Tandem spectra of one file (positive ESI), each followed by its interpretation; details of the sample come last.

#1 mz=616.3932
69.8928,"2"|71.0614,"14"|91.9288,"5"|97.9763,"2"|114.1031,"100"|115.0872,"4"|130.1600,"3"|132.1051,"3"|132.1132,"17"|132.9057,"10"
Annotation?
Small ions: 132.1132 C5H14N3O+, 71.0614 C3H7N2+. Elutes at 3.8 min.

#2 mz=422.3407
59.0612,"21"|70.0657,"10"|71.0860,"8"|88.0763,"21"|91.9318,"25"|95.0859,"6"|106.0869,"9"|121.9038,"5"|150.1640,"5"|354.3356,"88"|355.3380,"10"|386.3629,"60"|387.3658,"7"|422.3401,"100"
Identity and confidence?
Neutral losses: HCl to 386.3629. Small ions: 106.0869 C4H12NO2+, 95.0859 C7H11+, 88.0763 C4H10NO+, 71.0860 C5H11+, 70.0657 C4H8N+, 59.0612 C2H7N2+. Elutes at 3.4 min.

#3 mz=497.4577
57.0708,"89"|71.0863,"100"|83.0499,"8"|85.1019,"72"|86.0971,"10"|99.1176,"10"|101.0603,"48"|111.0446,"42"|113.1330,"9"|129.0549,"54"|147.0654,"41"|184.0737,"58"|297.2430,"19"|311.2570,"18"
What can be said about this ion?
Small ions: 113.1330 C8H17+, 99.1176 C7H15+, 86.0971 C5H12N+, 85.1019 C6H13+, 71.0863 C5H11+, 57.0708 C4H9+. Elutes at 3.6 min.

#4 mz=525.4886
57.0707,"89" C4H9+|71.0864,"100" C5H11+|73.0295,"15" C3H5O2+|85.1020,"29" C6H13+|89.0602,"27"|91.9307,"31"|216.0261,"21"|221.7661,"19"|255.9612,"17"|352.0766,"17"|487.5281,"20"|498.1425,"18"
What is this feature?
Best ion formula, uncertain: C33H65O4+. Confidence 0.75. Elutes at 3.8 min.

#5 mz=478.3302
59.0612,"22"|71.0738,"5"|86.0971,"62" C5H12N+|88.1128,"100" C5H14N+|89.9528,"5"|91.9296,"12"|102.1282,"10" C6H16N+|125.0003,"10" C2H6O4P+|163.0157,"19" C5H8O4P+|173.0948,"5"|315.9771,"5"|337.2780,"7"|370.8767,"5"|478.3309,"83" C24H49NO6P+ precursor
Which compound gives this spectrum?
A weak lead: LPC 16:0, C24H50NO7P, [M+H-H2O]+. Confidence 0.62. Elutes at 3.7 min.

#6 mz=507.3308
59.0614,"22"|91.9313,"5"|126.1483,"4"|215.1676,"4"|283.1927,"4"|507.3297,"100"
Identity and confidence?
The ion is C27H48NaO7+. Another ion of the same compound would help confirm this. Elutes at 3.5 min.

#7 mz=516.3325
57.0708,"31" C4H9+|69.0707,"8" C5H9+|71.0864,"17" C5H11+|85.0652,"14" C5H9O+|85.1018,"14" C6H13+|91.0549,"16" C7H7+|91.9326,"11"|111.0809,"8" C7H11O+|133.1014,"100" C10H13+|149.0964,"31" C10H13O+|171.1019,"18" C9H15O3+|189.1121,"23" C9H17O4+|337.2014,"10" C19H29O5+ (C11H17NO lost)|485.2935,"16" C29H41O6+ (CH5N lost)
Annotation?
Best ion formula, uncertain: C30H46NO6+. Confidence 0.52. Elutes at 3.8 min.
Candidates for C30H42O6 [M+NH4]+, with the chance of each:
  CCCCc1ccc(C2OC(CCC)C3OC(c4ccc(CCC)cc4)OC(C(O)CO)C3O2)cc1 (in silico), p=7%
  CCCCc1ccc(C2OC(C(O)CO)C3OC(c4ccc(CCC)cc4)OC(CCC)C3O2)cc1 (in silico), p=4%
  none of these, p=89%

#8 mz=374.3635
57.0707,"1"|70.0658,"7" C4H8N+|71.0864,"2" C5H11+|80.9487,"2"|88.0765,"17" C4H10NO+|91.9294,"6"|102.0920,"8" C5H12NO+|143.1909,"2"|170.7867,"2"|227.8904,"1"|312.3262,"37" C20H42NO+ (C2H6O2 lost)|313.3285,"3"|369.2911,"2"|374.3632,"100" C22H48NO3+ precursor
Best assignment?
[M+H]+ of C22H47NO3; a weak lead is 2-[hexadecyl-[2-(2-hydroxyethoxy)ethyl]amino]ethanol, CCCCCCCCCCCCCCCCN(CCO)CCOCCO or something close to it. Confidence 0.60. Elutes at 3.8 min.
Candidates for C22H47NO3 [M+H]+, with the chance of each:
  2-[hexadecyl-[2-(2-hydroxyethoxy)ethyl]amino]ethanol, CCCCCCCCCCCCCCCCN(CCO)CCOCCO, p=60%
  none of these, p=40%

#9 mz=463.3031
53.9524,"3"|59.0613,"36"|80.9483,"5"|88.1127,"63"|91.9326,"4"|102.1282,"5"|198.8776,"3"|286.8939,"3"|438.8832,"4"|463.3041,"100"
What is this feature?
The ion is C25H44NaO6+. Another ion of the same compound would help confirm this. Elutes at 3.5 min.

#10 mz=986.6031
74.0605,"6" C3H8NO+|91.0547,"7" C7H7+ benzyl/tropylium|91.9314,"12"|93.0707,"6" C7H9+|111.0811,"9" C7H11O+|133.1013,"100" C10H13+|149.0965,"9" C10H13O+|171.1027,"12" C9H15O3+|189.1122,"10" C9H17O4+|207.1541,"7"|224.1427,"6" C16H18N+|337.2019,"10" C19H29O5+|485.2896,"46" C29H41O6+|555.4055,"7" C35H55O5+
What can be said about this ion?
[2M+NH4]+ of C29H40O6, probably CCCc1ccc(C2OC(C(O)CO)C3OC(c4ccc(CCC)cc4)OC(CCC)C3O2)cc1. Another ion of the same compound would help confirm this. Confidence 0.73. Elutes at 3.8 min.

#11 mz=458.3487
57.0708,"17" C4H9+|71.0863,"55" C5H11+|85.1019,"31" C6H13+|89.0604,"84"|121.0652,"78" C8H9O+|133.0862,"43"|147.0807,"12" C10H11O+|165.0913,"37" C10H13O2+|209.1174,"13" C12H17O3+|247.2055,"16" C17H27O+|291.2320,"13"|315.1807,"100" C16H27O6+ (C9H21N lost)|441.3217,"87" C25H45O6+ (NH3 lost)|442.3256,"13"
Best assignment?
[M+NH4]+ of C25H44O6; a weak lead is CCCCCCC(C)(C)c1ccc(OCCOCCOCCOCCOCCO)cc1 or something close to it. Likely class: Benzene and substituted derivatives. Confidence 0.52. Elutes at 3.6 min.
Candidates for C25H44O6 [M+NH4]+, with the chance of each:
  CCCCCCC(C)(C)c1ccc(OCCOCCOCCOCCOCCO)cc1, p=40%
  CCCCCCCCCc1ccc(OCCOCCOCCOCCOCCO)cc1, p=12%
  CCC(C)CCC(CC)c1ccc(OCCOCCOCCOCCOCCO)cc1, p=3%
  none of these, p=45%

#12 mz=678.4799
57.0707,"11" C4H9+|71.0863,"38" C5H11+|85.1019,"23" C6H13+|87.0447,"20" C4H7O2+|89.0603,"100" C4H9O2+|121.0651,"19" C8H9O+|133.0862,"50" C6H13O3+|147.0804,"11" C10H11O+|177.1124,"17" C8H17O4+|247.2057,"23" C17H27O+|291.2319,"29" C19H31O2+|661.4525,"34" C35H65O11+ (NH3 lost)|662.4540,"11"|678.4790,"54" C35H68NO11+ precursor
Which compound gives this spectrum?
[M+NH4]+ of C35H64O11; a weak lead is CC(C)CCCCCCc1ccc(OCCOCCOCCOCCOCCOCCOCCOCCOCCOCCO)cc1 or something close to it. Likely class: Phenol ethers. Confidence 0.52. Elutes at 3.2 min.
Candidates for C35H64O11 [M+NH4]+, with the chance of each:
  CCCCCCCCCc1ccc(OCCOCCOCCOCCOCCOCCOCCOCCOCCOCCO)cc1, p=29%
  CCCCCCC(C)(C)c1ccc(OCCOCCOCCOCCOCCOCCOCCOCCOCCOCCO)cc1, p=14%
  CC(C)C(C)CC(C)(C)c1ccc(OCCOCCOCCOCCOCCOCCOCCOCCOCCOCCO)cc1, p=6%
  CC(C)CCCCCCc1ccc(OCCOCCOCCOCCOCCOCCOCCOCCOCCOCCO)cc1, p=3%
  none of these, p=48%

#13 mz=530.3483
57.0707,"17" C4H9+|71.0862,"13" C5H11+|85.0654,"11" C5H9O+|85.1017,"7" C6H13+|91.0549,"10" C7H7+|91.9293,"8"|111.0807,"10" C7H11O+|127.0758,"4" C7H11O2+|133.1014,"100" C10H13+|149.0965,"24" C10H13O+|171.1017,"14" C9H15O3+|189.1123,"21" C9H17O4+|337.1992,"8" C19H29O5+ (C12H19NO lost)|485.2901,"19" C29H41O6+ (C2H7N lost)
Annotation?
Ion C31H48NO6+, likely [M+NH4]+ of C31H44O6; structure open. Likely class: Benzene and substituted derivatives. Confidence 0.88. Elutes at 3.8 min.

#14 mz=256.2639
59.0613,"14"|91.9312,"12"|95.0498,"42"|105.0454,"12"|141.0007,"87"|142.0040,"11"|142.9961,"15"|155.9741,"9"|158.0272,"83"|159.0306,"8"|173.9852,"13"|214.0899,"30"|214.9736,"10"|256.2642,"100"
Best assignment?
Best ion formula, uncertain: C16H34NO+. Much of the strong signal is not assigned to this ion. Elutes at 3.5 min.

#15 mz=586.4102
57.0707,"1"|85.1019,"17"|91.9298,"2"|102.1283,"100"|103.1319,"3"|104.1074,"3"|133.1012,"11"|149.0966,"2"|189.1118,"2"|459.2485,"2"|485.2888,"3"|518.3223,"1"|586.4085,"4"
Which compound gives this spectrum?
Small ions: 133.1012 C10H13+, 102.1283 C6H16N+, 85.1019 C6H13+. Formula candidates: C35H56NO6+ (82% of fragment height). Elutes at 3.9 min.

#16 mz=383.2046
59.0616,"7"|81.0706,"32" C6H9+|83.0866,"5" C6H11+|91.9330,"17"|95.0864,"5" C7H11+|103.0760,"53" C5H11O2+|107.0501,"6" C7H7O+|107.0864,"5" C8H11+|119.0869,"6" C9H11+|175.1328,"8" C9H19O3+|285.2879,"5"|327.1425,"5" C14H24NaO7+ (C4H8 lost)|362.7637,"5"|383.2044,"100" C18H32NaO7+ precursor
Identity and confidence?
Best ion formula, uncertain: C18H32NaO7+. The call may need more than this one scan. Confidence 0.56. Elutes at 3.6 min.
Candidates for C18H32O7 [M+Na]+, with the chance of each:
  Tributyl citrate, CCCCOC(=O)CC(O)(CC(=O)OCCCC)C(=O)OCCCC, p=32%
  tris(2-methylpropyl) 2-hydroxypropane-1,2,3-tricarboxylate, CC(C)COC(=O)CC(O)(CC(=O)OCC(C)C)C(=O)OCC(C)C, p=5%
  dibutyl 2-(1-butylperoxyethenyl)-2-hydroxybutanedioate, C=C(OOCCCC)C(O)(CC(=O)OCCCC)C(=O)OCCCC, p=5%
  none of these, p=58%

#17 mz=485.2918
57.0708,"6" C4H9+|59.0610,"11"|71.0863,"14" C5H11+|85.0655,"4"|85.1018,"5" C6H13+|88.1127,"39"|91.0548,"8" C7H7+|91.9297,"5"|105.0705,"8" C8H9+|129.0550,"5" C6H9O3+|133.1015,"100" C10H13+|149.0965,"4" C10H13O+|152.9922,"4"|171.1021,"4"
Annotation?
Best ion formula, uncertain: C29H41O6+. Another ion of the same compound would help confirm this. Confidence 0.85. Elutes at 3.7 min.

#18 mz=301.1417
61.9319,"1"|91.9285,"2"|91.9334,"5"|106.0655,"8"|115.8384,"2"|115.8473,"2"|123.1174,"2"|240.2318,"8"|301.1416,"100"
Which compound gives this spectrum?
Small ions: 123.1174 C9H15+, 106.0655 C7H8N+. Elutes at 3.3 min.

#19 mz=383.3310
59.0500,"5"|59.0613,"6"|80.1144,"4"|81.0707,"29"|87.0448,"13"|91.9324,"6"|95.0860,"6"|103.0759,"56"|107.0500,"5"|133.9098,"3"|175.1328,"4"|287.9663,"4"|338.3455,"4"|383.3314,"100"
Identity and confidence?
Small ions: 95.0860 C7H11+, 87.0448 C4H7O2+, 81.0707 C6H9+, 59.0613 C2H7N2+, 59.0500 C3H7O+. Elutes at 3.9 min.

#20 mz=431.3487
54.0258,"1"|59.0612,"100" C2H7N2+|85.0660,"3"|86.0691,"1"|89.0606,"2"|91.9324,"2"|107.0862,"9" C8H11+|111.0451,"2"|119.0860,"45" C9H11+|135.0806,"14" C9H11O+|281.1373,"2"|287.7818,"2"|322.7081,"2"|415.2134,"4"
Best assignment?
Best ion formula, uncertain: C23H47N2O5+. Another ion of the same compound would help confirm this. Confidence 0.85. Elutes at 3.3 min.

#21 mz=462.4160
59.0613,"83"|70.0658,"9" C4H8N+|71.0864,"4" C5H11+|88.1127,"52" C5H14N+|91.9333,"6"|102.1287,"8" C6H16N+|132.1022,"8" C6H14NO2+|270.1025,"5"|356.3528,"34" C22H46NO2+ (C4H10O3 lost)|400.2702,"5"|400.3783,"24" C24H50NO3+ (C2H6O2 lost)|462.4167,"100" C26H56NO5+ precursor
What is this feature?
Best ion formula, uncertain: C26H56NO5+. Confidence 0.57. Elutes at 3.6 min.
Candidates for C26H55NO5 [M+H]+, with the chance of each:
  CCCCCCCCCCCCCCCCN(CCOCCO)CCOCCOCCO (in silico), p=22%
  none of these, p=78%

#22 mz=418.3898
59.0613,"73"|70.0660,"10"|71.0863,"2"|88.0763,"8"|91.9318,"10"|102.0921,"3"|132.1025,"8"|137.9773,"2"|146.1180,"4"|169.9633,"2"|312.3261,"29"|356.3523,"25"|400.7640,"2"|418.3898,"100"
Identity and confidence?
The ion is C24H52NO4+. Elutes at 3.7 min.

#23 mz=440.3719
57.0708,"6" C4H9+|59.0612,"4"|71.0863,"10" C5H11+|80.9484,"3"|85.1019,"6" C6H13+|87.0446,"4" C4H7O2+|88.1128,"11" C5H14N+|91.9307,"8"|101.0604,"4" C5H9O2+|102.1287,"3" C6H16N+|111.0446,"4" C6H7O2+|129.0549,"3" C6H9O3+|147.0653,"4" C6H11O4+|440.3714,"100" C24H51NNaO4+ precursor
Identity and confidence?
[M+Na]+ of C24H51NO4; a weak lead is CCCCCCCCCCCCCCCCN(CCOCCO)CCOCCO or something close to it. Likely class: Organonitrogen compounds. Another ion of the same compound would help confirm this. Confidence 0.69. Elutes at 3.7 min.

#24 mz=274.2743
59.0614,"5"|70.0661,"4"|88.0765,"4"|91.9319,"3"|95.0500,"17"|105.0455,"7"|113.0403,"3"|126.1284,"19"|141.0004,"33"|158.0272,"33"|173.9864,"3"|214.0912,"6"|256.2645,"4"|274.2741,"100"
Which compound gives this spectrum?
The ion is C16H36NO2+. Elutes at 3.4 min.

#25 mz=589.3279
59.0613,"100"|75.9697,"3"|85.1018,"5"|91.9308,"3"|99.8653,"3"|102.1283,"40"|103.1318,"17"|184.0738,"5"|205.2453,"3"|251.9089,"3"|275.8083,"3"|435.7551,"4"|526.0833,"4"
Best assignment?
Small ions: 102.1283 C6H16N+, 85.1018 C6H13+, 59.0613 C2H7N2+. Elutes at 3.9 min.

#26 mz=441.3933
57.0709,"39" C4H9+|59.0612,"100"|71.0865,"54" C5H11+|80.9488,"14"|85.1022,"35" C6H13+|88.1130,"38"|91.9305,"12"|101.0605,"54" C5H9O2+|111.0445,"63" C6H7O2+|129.0552,"61" C6H9O3+|147.0658,"50" C6H11O4+|241.1815,"10" C14H25O3+|311.2585,"10" C19H35O3+ (C8H18O lost)|363.9637,"9"
Identity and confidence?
Ion C27H53O4+, likely [M+H]+ of C27H52O4; structure open. Likely class: Fatty Acyls. Confidence 0.90. Elutes at 3.9 min.
Candidates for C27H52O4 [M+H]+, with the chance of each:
  CCCCCCCCCCCCCOC(=O)CCCCC(=O)OCCCCCCCC (in silico), p=14%
  none of these, p=86%

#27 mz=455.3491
57.0708,"2"|57.9273,"1"|59.0613,"100" C2H7N2+|80.9489,"2"|158.2055,"2"|386.7037,"2"|413.2661,"10"|414.2740,"10"
What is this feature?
Best ion formula, uncertain: C25H47N2O5+. Another ion of the same compound would help confirm this. Confidence 0.77. Elutes at 3.6 min.

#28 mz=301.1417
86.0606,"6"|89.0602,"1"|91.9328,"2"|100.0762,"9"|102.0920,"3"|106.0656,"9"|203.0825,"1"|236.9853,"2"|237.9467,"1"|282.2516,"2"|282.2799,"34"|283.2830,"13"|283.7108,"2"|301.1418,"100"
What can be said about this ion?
Small ions: 106.0656 C7H8N+, 86.0606 C4H8NO+. Elutes at 3.7 min.

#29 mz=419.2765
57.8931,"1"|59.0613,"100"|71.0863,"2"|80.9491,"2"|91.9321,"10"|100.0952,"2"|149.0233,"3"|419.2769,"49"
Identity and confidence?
The ion is C23H40NaO5+. Another ion of the same compound would help confirm this. Much of the strong signal is not assigned to this ion. Elutes at 3.6 min.

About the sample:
Organism or sample type: Homo sapiens
Mass spectrometer: Q-Exactive
Preparation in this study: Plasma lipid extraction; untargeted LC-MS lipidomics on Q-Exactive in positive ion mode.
Material: plasma
Method: positive mode LC-MS, Q-Exactive
Clinical group: early-stage lung cancer
Title: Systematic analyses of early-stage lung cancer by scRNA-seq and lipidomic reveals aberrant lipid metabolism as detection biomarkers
